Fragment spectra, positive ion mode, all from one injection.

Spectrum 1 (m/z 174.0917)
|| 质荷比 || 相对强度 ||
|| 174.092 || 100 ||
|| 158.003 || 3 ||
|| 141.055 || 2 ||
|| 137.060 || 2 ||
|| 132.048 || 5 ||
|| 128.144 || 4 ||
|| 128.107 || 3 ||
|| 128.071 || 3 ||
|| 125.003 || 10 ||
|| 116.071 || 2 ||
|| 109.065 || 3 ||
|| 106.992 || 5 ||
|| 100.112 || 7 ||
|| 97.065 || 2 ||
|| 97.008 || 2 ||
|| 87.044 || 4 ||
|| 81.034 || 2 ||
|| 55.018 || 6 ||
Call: Ion formula probably C11H12NO+. A better scan would help confirm this. RT = 0.8 min

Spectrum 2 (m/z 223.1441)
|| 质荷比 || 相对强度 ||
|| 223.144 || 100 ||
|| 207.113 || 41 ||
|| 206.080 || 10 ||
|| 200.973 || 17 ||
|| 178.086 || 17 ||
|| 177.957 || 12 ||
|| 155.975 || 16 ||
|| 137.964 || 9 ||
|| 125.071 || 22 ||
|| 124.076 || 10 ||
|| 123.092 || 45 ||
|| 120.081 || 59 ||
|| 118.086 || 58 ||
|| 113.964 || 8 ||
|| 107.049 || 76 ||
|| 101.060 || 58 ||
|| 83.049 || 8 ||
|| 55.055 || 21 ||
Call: Ion formula probably C12H19N2O2+. (p = 0.87). RT = 0.6 min.
Annotated peaks: 55.055: C4H7+; 83.049: C5H7O+; 101.060: C5H9O2+; 107.049: C7H7O+; 118.086: C5H12NO2+; 120.081: C8H10N+; 123.092: C7H11N2+; 124.076: C7H10NO+ (C5H9NO lost); 125.071: C6H9N2O+ (C6H10O lost); 178.086: C10H12NO2+ (C2H7N lost); 207.113: C11H15N2O2+ (CH4 lost); 223.144: precursor

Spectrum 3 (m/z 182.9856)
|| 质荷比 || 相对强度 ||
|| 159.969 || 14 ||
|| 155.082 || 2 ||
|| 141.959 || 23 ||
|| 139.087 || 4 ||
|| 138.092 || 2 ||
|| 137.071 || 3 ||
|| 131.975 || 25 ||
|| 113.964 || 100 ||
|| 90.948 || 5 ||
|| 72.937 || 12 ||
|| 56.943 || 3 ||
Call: Reads as inorganic or metal-containing ion. (p = 0.80). RT = 0.8 min

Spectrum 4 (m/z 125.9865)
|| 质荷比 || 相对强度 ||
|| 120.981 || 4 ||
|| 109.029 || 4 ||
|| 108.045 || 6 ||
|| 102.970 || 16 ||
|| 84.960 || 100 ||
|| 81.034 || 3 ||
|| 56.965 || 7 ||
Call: Probably not a sample metabolite as such: calcium adduct ion, CaC3H4NO2+. (p = 0.65). RT = 0.8 min

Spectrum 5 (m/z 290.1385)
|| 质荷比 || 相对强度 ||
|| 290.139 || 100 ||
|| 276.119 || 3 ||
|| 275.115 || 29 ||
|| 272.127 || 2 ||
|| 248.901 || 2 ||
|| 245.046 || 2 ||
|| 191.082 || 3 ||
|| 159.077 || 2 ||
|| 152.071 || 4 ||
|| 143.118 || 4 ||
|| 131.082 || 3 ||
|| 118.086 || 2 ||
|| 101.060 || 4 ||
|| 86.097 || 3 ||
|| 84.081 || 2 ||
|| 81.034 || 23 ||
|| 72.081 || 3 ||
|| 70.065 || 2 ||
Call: Ion formula probably C16H20NO4+. (p = 0.81). RT = 0.9 min.
Annotated peaks: 70.065: C4H8N+; 72.081: C4H10N+; 81.034: C5H5O+; 84.081: C5H10N+; 86.097: C5H12N+; 101.060: C5H9O2+; 118.086: C5H12NO2+; 152.071: C8H10NO2+; 275.115: C15H17NO4+•; 290.139: precursor

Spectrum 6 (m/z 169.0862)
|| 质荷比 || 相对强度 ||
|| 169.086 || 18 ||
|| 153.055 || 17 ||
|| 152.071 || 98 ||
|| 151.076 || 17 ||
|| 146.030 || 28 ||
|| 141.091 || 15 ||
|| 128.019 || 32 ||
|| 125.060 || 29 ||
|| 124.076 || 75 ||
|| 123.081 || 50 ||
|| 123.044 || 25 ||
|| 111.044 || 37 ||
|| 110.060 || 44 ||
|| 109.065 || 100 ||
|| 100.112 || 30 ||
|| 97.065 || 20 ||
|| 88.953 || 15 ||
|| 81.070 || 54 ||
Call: Losses from the precursor: H2O to 151.076, CH2O2 to 123.081, C2H6O to 123.044, C2H4O2 to 109.065. Small ions: 153.055 C8H9O3+, 151.076 C9H11O2+, 141.091 C8H13O2+, 125.060 C7H9O2+, 124.076 C7H10NO+, 123.081 C8H11O+, 123.044 C7H7O2+, 111.044 C6H7O2+, 110.060 C6H8NO+, 109.065 C7H9O+, 97.065 C6H9O+, 81.070 C6H9+. RT = 0.9 min

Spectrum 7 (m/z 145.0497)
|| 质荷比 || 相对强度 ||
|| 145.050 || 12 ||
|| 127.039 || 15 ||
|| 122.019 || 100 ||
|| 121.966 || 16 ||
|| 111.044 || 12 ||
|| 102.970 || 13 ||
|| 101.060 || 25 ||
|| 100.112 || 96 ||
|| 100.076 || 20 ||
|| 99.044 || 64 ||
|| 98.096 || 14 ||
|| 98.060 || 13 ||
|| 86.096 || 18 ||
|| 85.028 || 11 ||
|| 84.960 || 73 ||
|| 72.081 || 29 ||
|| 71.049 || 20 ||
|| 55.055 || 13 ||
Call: Losses from the precursor: H2O to 127.039, CO2 to 101.060, CH2O2 to 99.044, C2H2O3 to 71.049. Small ions: 127.039 C6H7O3+, 111.044 C6H7O2+, 101.060 C5H9O2+, 99.044 C5H7O2+, 85.028 C4H5O2+, 71.049 C4H7O+, 55.055 C4H7+. RT = 0.9 min

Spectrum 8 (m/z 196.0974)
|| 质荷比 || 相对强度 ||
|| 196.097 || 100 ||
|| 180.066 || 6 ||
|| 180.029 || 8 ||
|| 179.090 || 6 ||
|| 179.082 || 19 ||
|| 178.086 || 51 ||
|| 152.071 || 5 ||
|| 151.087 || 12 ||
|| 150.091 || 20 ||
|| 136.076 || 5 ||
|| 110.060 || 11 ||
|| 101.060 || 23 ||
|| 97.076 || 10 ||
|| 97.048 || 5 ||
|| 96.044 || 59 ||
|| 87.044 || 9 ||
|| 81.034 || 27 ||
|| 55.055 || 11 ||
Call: C10H14NO3+; most likely C10H13NO3 as [M+H]+. No structure assigned. (p = 0.74). RT = 0.5 min.
Annotated peaks: 55.055: C4H7+; 81.034: C5H5O+; 87.044: C4H7O2+; 96.044: C5H6NO+; 101.060: C5H9O2+ (C5H5NO lost); 110.060: C6H8NO+ (C4H6O2 lost); 136.076: C8H10NO+ (C2H4O2 lost); 150.091: C9H12NO+ (CH2O2 lost); 152.071: C8H10NO2+ (C2H4O lost); 178.086: C10H12NO2+ (H2O lost); 180.066: C9H10NO3+ (CH4 lost); 196.097: precursor

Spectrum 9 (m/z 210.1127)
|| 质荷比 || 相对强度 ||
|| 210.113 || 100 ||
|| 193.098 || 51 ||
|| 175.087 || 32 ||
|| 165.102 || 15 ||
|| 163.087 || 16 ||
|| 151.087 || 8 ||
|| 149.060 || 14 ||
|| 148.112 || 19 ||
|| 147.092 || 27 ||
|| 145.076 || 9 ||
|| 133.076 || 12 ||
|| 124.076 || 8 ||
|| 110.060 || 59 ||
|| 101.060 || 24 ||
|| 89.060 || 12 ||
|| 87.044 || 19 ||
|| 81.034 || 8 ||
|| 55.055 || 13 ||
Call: C11H16NO3+; most likely C11H15NO3 as [M+H]+. No structure assigned. A better scan would help confirm this. (p = 0.73). RT = 0.6 min.
Annotated peaks: 55.055: C4H7+; 81.034: C5H5O+; 87.044: C4H7O2+; 101.060: C5H9O2+; 110.060: C6H8NO+; 124.076: C7H10NO+ (C4H6O2 lost); 148.112: C10H14N+ (CH2O3 lost); 149.060: C9H9O2+ (C2H7NO lost); 210.113: precursor

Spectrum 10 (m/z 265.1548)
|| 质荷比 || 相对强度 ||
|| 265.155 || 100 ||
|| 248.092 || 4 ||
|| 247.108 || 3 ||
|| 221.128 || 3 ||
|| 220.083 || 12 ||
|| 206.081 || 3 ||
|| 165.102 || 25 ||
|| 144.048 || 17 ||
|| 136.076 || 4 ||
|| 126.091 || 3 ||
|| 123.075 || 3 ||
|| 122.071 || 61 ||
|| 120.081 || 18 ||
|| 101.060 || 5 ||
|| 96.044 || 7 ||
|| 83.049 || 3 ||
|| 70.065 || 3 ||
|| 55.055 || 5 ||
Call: Ion formula probably C14H21N2O3+. A better scan would help confirm this. RT = 0.9 min

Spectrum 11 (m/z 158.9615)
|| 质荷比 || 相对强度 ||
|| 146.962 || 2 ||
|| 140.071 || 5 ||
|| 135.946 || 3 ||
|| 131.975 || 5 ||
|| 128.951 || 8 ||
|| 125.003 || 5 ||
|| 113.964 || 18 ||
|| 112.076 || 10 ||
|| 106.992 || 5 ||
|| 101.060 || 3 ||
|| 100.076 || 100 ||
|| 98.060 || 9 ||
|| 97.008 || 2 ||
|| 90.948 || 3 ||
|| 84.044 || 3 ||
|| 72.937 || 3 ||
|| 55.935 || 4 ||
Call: Probably not a sample metabolite as such: iron adduct ion, FeC3H5NO3+. A better scan would help confirm this. (p = 0.94). RT = 0.6 min

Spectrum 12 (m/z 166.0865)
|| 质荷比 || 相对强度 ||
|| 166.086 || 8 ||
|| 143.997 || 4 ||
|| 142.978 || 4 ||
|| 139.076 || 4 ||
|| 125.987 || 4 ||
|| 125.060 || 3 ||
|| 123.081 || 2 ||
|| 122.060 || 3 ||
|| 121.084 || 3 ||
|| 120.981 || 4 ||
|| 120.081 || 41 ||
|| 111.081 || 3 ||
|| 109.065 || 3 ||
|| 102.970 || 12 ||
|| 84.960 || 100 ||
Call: The ion is C9H12NO2+. May be an in-source fragment. Some main peaks are unassigned, so the spectrum may be mixed. RT = 0.9 min

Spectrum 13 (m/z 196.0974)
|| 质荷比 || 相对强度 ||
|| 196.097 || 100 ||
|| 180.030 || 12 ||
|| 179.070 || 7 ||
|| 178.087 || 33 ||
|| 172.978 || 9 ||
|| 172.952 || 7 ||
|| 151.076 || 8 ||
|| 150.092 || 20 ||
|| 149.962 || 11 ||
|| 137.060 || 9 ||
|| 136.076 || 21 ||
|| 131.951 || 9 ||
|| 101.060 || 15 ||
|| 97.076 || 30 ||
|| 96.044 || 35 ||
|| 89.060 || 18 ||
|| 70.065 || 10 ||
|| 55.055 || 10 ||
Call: Ion formula probably C10H14NO3+. (p = 0.78). RT = 0.7 min.
Candidates for C10H13NO3 [M+H]+, with the chance of each: Tyrosine methyl ester, COC(=O)C(N)Cc1ccc(O)cc1 (27%); other (73%)
Annotated peaks: 55.055: C4H7+; 70.065: C4H8N+; 89.060: C4H9O2+; 96.044: C5H6NO+; 101.060: C5H9O2+ (C5H5NO lost); 136.076: C8H10NO+ (C2H4O2 lost); 137.060: C8H9O2+ (C2H5NO lost); 150.092: C9H12NO+ (CH2O2 lost); 151.076: C9H11O2+ (CH3NO lost); 178.087: C10H12NO2+ (H2O lost); 179.070: C10H11O3+ (NH3 lost); 196.097: precursor

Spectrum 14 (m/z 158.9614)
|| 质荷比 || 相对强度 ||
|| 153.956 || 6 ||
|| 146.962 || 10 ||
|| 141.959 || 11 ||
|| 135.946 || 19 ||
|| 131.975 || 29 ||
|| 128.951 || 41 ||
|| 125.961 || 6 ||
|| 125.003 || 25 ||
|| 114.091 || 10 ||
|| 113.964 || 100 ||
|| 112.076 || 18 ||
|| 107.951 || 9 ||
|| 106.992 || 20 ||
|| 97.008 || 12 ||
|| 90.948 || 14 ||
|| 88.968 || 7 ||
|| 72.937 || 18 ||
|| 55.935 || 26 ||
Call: Reads as inorganic or metal-containing ion. (p = 0.80). RT = 0.9 min

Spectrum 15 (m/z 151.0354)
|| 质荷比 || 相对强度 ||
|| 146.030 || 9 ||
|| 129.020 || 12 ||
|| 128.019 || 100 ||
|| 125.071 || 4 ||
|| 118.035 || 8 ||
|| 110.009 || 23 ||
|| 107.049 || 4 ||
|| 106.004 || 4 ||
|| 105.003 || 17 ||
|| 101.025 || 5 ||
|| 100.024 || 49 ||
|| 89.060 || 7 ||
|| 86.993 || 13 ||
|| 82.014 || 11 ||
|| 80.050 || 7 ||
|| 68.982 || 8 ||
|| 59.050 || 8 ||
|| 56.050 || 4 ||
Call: Probably not a sample metabolite as such: magnesium adduct ion, MgC5H7N2O2+. (p = 0.79). RT = 0.8 min

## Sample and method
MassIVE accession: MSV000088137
